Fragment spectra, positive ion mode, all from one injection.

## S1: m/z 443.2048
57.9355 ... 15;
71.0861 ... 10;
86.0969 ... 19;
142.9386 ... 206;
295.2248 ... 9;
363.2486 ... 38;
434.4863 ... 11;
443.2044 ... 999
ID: Precursor loses SO3 to 363.2486. Small ions: 86.0969 C5H12N+. No formula scored well. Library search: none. Eluted at 8.2 min.

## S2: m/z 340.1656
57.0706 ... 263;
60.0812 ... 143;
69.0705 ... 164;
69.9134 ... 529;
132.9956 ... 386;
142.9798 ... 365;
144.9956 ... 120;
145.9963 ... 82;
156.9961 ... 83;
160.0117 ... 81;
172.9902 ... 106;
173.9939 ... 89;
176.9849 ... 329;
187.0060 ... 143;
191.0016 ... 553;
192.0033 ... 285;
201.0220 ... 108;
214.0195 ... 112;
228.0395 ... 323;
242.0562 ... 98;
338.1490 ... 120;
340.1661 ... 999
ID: Small ions: 69.0705 C5H9+, 60.0812 C3H10N+, 57.0706 C4H9+. No formula scored well. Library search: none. Eluted at 8.2 min.

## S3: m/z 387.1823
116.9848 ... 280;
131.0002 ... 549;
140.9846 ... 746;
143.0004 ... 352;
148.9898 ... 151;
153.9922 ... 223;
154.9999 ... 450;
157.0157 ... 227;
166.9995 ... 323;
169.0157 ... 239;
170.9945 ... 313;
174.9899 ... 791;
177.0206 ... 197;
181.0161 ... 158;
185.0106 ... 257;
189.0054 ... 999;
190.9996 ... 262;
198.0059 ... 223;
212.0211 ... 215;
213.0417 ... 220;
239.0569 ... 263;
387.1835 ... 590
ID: Reads as metal adduct ion. This scan alone may not settle the call. Eluted at 8.2 min.

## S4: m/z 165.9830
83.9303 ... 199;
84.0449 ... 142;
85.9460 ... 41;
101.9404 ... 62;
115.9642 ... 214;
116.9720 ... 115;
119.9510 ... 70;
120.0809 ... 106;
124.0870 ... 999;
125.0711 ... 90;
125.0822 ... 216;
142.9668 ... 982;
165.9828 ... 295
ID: Reads as inorganic or metal-containing ion. Eluted at 8.3 min.

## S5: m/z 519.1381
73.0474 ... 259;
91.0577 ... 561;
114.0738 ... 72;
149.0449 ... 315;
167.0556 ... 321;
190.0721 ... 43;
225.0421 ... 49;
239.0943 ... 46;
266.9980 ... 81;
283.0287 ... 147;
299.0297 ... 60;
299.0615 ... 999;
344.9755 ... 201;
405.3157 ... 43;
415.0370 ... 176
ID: Reads as siloxane background ion. Eluted at 8.7 min.

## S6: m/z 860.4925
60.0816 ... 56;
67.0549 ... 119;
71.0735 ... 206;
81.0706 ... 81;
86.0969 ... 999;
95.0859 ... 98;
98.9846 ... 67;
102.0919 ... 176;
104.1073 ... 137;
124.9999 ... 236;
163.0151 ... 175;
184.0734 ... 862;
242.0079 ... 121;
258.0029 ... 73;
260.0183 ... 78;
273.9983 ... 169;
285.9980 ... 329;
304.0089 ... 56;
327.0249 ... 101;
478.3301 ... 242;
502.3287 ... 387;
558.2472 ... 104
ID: Small ions: 104.1073 C5H14NO+, 102.0919 C5H12NO+, 95.0859 C7H11+, 86.0969 C5H12N+, 81.0706 C6H9+, 67.0549 C5H7+, 60.0816 C3H10N+. No formula scored well. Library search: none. Eluted at 9.1 min.

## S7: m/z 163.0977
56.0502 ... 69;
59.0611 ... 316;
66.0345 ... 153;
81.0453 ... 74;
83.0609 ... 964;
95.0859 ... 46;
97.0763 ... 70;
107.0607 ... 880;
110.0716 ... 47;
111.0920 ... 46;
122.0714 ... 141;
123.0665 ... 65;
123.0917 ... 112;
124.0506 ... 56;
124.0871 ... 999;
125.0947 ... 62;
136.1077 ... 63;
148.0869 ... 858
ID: Tentative composition C8H11N4+. Eluted at 9.4 min.
Peaks: 124.0871 C6H10N3+ (C2HN lost) | 123.0917 C7H11N2+ (CN2 lost) | 123.0665 C5H7N4+ (C3H4 lost) | 122.0714 C6H8N3+ (C2H3N lost) | 110.0716 C5H8N3+ (C3H3N lost) | 107.0607 C6H7N2+ (C2H4N2 lost) | 97.0763 C5H9N2+ (C3H2N2 lost) | 83.0609 C4H7N2+ (C4H4N2 lost) | 81.0453 C4H5N2+ (C4H6N2 lost) | 66.0345 C4H4N+ (C4H7N3 lost) | 59.0611 C2H7N2+ | 56.0502 C3H6N+

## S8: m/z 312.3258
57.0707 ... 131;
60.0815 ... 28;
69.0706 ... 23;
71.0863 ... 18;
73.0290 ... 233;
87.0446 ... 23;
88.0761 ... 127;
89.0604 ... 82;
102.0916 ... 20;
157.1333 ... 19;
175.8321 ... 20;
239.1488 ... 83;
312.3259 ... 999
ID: Composition C20H42NO+; not identified further. This scan alone may not settle the call. Eluted at 9.6 min.

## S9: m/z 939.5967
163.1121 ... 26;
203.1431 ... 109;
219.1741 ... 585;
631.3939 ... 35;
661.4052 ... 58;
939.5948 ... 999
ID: Tentatively CC(C)(C)c1cc(CCC(=O)OCC(CO)(COC(=O)CCc2cc(C(C)(C)C)c(O)c(C(C)(C)C)c2)COC(=O)CCc2cc(C(C)(C)C)c(O)c(C(C)(C)C)c2)cc(C(C)(C)C)c1O (C56H84O10, [M+Na]+). Eluted at 9.7 min.
Chance of each structure for C56H84O10 [M+Na]+: CC(C)(C)c1cc(CCC(=O)OCC(CO)(COC(=O)CCc2cc(C(C)(C)C)c(O)c(C(C)(C)C)c2)COC(=O)CCc2cc(C(C)(C)C)c(O)c(C(C)(C)C)c2)cc(C(C)(C)C)c1O 0.68 | none of these 0.32
Peaks: 939.5948 precursor | 219.1741 C15H23O+ | 203.1431 C14H19O+ | 163.1121 C11H15O+

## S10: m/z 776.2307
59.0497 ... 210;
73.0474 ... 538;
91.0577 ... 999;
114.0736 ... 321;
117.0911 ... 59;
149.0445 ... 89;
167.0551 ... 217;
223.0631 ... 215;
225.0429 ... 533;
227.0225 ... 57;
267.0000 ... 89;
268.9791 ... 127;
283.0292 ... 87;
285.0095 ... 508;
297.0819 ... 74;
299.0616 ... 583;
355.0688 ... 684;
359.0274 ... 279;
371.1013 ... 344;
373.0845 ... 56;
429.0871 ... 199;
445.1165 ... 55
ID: Reads as siloxane background ion. Eluted at 10.1 min.

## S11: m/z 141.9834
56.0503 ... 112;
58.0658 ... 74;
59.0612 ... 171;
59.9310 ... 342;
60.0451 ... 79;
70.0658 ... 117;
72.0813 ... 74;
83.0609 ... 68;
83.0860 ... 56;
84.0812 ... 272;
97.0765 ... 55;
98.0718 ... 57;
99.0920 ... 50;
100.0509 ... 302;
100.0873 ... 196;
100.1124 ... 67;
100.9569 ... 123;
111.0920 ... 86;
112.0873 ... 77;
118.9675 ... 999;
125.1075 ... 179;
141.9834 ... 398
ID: No formula scored well. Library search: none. Eluted at 10.9 min.

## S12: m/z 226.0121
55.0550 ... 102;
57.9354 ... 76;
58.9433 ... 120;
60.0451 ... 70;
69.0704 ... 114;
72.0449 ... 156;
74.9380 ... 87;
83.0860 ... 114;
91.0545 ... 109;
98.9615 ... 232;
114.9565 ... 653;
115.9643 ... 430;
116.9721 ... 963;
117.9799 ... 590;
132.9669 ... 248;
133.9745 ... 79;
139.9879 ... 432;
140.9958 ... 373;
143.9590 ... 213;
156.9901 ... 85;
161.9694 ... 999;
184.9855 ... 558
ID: Reads as inorganic or metal-containing ion. Eluted at 11.7 min.

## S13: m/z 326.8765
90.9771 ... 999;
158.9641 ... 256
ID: Probably not a sample metabolite as such: salt cluster ion, C2H6O6Cl2Na4K+. Eluted at 12.1 min.

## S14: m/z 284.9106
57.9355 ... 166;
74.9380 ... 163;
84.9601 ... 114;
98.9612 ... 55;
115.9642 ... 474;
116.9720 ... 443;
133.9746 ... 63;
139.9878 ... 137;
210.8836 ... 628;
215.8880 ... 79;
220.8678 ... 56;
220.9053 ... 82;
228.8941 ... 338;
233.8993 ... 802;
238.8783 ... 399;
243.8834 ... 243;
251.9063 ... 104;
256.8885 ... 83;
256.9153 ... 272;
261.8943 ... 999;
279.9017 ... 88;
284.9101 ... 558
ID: Reads as inorganic or metal-containing ion. Eluted at 12.1 min.

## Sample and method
Instrument: Q Exactive
Preparation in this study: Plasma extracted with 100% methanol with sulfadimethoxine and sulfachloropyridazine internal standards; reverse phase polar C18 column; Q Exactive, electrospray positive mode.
Run type: pooled QC
Method: polar C18, positive mode, Q Exactive
Project: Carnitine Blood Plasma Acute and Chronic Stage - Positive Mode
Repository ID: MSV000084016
